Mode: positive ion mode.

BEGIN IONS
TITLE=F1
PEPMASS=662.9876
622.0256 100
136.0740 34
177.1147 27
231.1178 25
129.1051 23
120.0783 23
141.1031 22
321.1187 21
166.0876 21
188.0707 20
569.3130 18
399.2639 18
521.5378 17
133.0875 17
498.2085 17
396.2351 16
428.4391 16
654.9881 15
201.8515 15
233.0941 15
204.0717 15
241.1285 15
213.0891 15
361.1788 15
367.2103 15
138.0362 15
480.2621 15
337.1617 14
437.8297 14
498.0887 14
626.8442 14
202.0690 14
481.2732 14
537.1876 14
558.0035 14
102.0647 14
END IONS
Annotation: Fragments with one fitting formula: 141.1031 C7H13N2O+, 102.0647 C3H8N3O+. Formula: undetermined. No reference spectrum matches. Retention time: 6.0 min.

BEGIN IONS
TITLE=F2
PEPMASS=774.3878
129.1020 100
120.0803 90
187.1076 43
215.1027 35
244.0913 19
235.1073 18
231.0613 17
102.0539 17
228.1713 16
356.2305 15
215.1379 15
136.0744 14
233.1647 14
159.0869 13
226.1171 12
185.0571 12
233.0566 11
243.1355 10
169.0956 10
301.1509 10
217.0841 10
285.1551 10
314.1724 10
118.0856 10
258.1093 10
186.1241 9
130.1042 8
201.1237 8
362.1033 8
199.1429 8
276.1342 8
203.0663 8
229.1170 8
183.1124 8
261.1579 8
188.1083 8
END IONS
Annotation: Fragments with one fitting formula: 120.0803 C8H10N+, 118.0856 C5H12NO2+, 102.0539 C4H8NO2+. Possible markers: 120.0803 (phenylalanine immonium). Formula: undetermined. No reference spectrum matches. Retention time: 6.6 min.

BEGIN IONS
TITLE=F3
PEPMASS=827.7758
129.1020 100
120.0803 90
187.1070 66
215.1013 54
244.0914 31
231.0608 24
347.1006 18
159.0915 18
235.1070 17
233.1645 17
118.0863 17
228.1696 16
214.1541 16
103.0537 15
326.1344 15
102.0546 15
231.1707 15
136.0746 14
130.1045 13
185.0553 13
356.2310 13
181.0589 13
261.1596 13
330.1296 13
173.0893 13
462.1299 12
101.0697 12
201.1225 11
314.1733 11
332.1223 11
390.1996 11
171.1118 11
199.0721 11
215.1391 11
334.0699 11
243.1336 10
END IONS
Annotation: Fragments with one fitting formula: 120.0803 C8H10N+, 118.0863 C5H12NO2+, 103.0537 C8H7+, 102.0546 C4H8NO2+, 101.0697 C4H9N2O+. Possible markers: 120.0803 (phenylalanine immonium). Formula: undetermined. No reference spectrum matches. Retention time: 6.6 min.

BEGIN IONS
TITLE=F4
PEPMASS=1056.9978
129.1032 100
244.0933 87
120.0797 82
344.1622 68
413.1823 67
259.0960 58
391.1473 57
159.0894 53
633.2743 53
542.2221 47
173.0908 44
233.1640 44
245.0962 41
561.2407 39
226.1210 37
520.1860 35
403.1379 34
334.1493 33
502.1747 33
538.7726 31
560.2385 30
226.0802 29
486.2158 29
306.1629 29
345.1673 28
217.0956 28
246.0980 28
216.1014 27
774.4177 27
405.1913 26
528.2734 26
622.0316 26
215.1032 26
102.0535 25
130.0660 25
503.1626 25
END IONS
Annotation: Fragments with one fitting formula: 130.0660 C9H8N+, 129.1032 C6H13N2O+, 102.0535 C4H8NO2+. Possible markers: 130.0660 (indole methylene). Formula: undetermined. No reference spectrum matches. Retention time: 6.9 min.

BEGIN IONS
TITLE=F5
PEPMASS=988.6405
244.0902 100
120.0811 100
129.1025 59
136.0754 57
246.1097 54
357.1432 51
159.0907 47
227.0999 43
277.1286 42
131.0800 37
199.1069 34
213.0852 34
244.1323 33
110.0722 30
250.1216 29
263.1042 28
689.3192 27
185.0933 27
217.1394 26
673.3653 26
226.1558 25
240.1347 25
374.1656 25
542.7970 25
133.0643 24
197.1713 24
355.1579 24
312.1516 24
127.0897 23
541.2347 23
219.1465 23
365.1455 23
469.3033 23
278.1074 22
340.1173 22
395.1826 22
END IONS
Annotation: Fragments with one fitting formula: 131.0800 C5H11N2O2+, 120.0811 C8H10N+. Possible markers: 120.0811 (phenylalanine immonium). Formula: undetermined. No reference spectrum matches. Retention time: 7.1 min.

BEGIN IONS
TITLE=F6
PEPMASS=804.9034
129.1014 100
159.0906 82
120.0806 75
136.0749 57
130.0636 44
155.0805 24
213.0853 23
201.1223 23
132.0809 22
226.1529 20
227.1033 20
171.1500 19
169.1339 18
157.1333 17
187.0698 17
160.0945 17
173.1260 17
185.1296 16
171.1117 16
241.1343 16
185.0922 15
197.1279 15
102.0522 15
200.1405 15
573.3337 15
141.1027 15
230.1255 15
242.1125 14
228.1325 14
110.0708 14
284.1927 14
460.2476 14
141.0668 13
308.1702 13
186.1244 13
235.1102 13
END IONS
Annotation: Fragments with one fitting formula: 171.1500 C9H19N2O+, 169.1339 C9H17N2O+, 141.1027 C7H13N2O+, 132.0809 C9H10N+, 120.0806 C8H10N+. Possible markers: 120.0806 (phenylalanine immonium). Formula: undetermined. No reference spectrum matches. Retention time: 7.1 min.

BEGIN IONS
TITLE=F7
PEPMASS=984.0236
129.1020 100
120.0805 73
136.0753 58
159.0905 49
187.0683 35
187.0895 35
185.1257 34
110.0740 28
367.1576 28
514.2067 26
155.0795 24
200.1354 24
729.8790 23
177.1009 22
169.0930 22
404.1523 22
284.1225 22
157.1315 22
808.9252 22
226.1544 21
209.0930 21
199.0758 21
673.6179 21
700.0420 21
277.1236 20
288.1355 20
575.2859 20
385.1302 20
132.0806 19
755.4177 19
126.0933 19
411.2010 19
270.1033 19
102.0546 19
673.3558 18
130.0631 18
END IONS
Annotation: Fragments with one fitting formula: 132.0806 C9H10N+, 120.0805 C8H10N+, 102.0546 C4H8NO2+. Possible markers: 120.0805 (phenylalanine immonium). Formula: undetermined. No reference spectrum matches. Retention time: 7.1 min.

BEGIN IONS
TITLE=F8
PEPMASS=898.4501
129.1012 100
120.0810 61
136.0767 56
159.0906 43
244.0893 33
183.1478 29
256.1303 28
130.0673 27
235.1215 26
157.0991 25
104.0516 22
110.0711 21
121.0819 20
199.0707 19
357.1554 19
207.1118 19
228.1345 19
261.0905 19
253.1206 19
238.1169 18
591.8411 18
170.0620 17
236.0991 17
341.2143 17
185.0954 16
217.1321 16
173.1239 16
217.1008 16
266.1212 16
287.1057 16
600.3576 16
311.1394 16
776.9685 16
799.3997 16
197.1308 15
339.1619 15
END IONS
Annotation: Fragments with one fitting formula: 120.0810 C8H10N+. Possible markers: 120.0810 (phenylalanine immonium). Formula: undetermined. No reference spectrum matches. Retention time: 7.3 min.

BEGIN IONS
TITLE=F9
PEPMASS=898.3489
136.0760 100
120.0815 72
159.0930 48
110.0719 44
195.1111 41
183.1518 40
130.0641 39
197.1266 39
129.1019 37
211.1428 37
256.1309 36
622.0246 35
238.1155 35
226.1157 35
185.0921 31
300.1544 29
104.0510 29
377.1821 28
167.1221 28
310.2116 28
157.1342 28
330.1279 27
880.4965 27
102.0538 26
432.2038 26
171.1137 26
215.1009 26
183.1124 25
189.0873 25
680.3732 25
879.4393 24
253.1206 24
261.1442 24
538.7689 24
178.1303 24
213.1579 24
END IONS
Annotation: Fragments with one fitting formula: 157.1342 C8H17N2O+, 120.0815 C8H10N+, 102.0538 C4H8NO2+. Possible markers: 120.0815 (phenylalanine immonium). Formula: undetermined. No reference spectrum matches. Retention time: 7.3 min.

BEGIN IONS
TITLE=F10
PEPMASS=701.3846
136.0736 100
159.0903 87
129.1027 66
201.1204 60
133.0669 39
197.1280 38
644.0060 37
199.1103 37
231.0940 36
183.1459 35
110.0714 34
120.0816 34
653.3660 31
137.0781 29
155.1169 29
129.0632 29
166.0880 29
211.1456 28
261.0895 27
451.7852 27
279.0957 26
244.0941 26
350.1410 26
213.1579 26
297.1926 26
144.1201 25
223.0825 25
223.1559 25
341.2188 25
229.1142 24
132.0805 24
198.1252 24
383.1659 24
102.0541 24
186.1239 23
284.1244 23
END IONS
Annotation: Fragments with one fitting formula: 132.0805 C9H10N+, 129.1027 C6H13N2O+, 120.0816 C8H10N+, 102.0541 C4H8NO2+. Possible markers: 120.0816 (phenylalanine immonium). Formula: undetermined. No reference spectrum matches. Retention time: 7.3 min.

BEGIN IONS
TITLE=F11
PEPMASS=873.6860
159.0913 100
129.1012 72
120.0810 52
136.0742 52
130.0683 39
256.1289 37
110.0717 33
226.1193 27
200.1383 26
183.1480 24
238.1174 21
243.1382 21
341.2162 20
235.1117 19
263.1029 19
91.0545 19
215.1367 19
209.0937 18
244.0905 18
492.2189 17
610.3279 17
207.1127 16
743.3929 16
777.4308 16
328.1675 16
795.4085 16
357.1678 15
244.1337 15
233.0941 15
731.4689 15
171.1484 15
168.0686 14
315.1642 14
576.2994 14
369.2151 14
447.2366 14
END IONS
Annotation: Fragments with one fitting formula: 120.0810 C8H10N+, 91.0545 C7H7+. Possible markers: 120.0810 (phenylalanine immonium), 91.0545 (benzyl or tropylium). Formula: undetermined. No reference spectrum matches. Retention time: 7.4 min.

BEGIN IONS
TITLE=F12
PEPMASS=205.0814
149.0207 100 C6H6NaO3+ loss of C4H8
148.9714 15
100.9269 12
166.9750 12
193.9780 11
150.0203 9
146.0616 9
89.0422 8
49.0751 8
45.0065 8
118.9336 8
121.0265 8 C5H6NaO2+ loss of C5H8O
132.9758 8
152.9565 7
168.8620 7
159.9651 7
192.9728 7
160.9748 7
176.9596 7
193.0611 7
194.9787 7
122.0274 6
146.9665 6
115.9651 6
132.0765 6
97.9660 6
114.9762 6
147.9729 6
146.0929 5
165.0608 5
117.9320 5
128.0617 5
139.9553 5
165.9776 5
170.1016 5
174.8999 5
END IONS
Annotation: Tentative composition C10H14NaO3+. A better scan would help confirm this. Estimated probability 0.83. Retention time: 9.5 min.

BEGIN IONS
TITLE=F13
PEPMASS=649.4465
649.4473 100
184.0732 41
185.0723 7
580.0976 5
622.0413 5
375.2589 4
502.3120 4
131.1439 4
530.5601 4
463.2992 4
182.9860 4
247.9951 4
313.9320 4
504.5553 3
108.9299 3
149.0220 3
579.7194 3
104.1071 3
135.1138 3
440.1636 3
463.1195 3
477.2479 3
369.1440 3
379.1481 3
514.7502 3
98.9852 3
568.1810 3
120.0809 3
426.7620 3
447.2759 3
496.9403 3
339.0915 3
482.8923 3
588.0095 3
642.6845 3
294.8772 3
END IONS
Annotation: Fragments with one fitting formula: 131.1439 C8H19O+, 120.0809 C8H10N+, 104.1071 C5H14NO+. Formula: undetermined. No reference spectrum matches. Retention time: 9.5 min.

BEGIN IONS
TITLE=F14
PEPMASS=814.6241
184.0721 100 C5H15NO4P+
207.9965 13
629.5383 11
630.5496 10
185.0770 9
628.5298 7
605.5474 7 C39H73O4+
627.5276 6
633.5766 5
631.5574 5
341.3084 4
END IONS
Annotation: Tentative composition C46H89NO8P+. Estimated probability 0.66. Retention time: 12.9 min.

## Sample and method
Sample origin: Homo sapiens
Acquired on: maXis
Preparation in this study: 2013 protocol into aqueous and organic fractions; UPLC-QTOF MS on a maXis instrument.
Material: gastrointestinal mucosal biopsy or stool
Method: aqueous extract, maXis
Data set: Human dataset
Keywords: Human, Gastrointestinal tract
MassIVE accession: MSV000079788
